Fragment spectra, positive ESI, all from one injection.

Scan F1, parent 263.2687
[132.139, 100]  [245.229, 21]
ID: Best ion formula, uncertain: C14H35N2O2+. This scan alone may not settle the call. It comes off at 13.0 min.

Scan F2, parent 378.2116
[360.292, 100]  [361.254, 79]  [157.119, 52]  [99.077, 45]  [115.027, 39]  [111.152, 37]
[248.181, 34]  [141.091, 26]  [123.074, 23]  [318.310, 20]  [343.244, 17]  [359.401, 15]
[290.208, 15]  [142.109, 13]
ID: Composition C17H32NO8+; not identified further. This scan alone may not settle the call. It comes off at 12.9 min.

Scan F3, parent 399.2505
[199.073, 100](C6H16O5P+)  [143.010, 24](C2H8O5P+)  [299.161, 18](C12H28O6P+ from *OP(=O)(OCCOCCCC)OCCOCCCC)  [101.096, 13](C6H13O+ from *CCOCCCC)  [98.984, 10](H4O4P+)  [267.120, 10]
[381.315, 10]  [123.041, 7]  [125.000, 6](C2H6O4P+)  [213.054, 5]  [181.083, 4]  [243.099, 4](C8H20O6P+ (loss of C10H20O))
[209.078, 4]  [183.062, 4]
ID: Likely Tri(butoxyethyl)phosphate, CCCCOCCOP(=O)(OCCOCCCC)OCCOCCCC (C18H39O7P, [M+H]+). Class: Organic phosphoric acids and derivatives. It comes off at 12.9 min.
Chance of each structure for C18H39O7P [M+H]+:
- Tri(butoxyethyl)phosphate, CCCCOCCOP(=O)(OCCOCCCC)OCCOCCCC: 0.89
- not listed: 0.11

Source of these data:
Acquired on: LTQ Velos ETD
Method: LC-MS/MS lipidomics, positive mode
Run type: blank
Study: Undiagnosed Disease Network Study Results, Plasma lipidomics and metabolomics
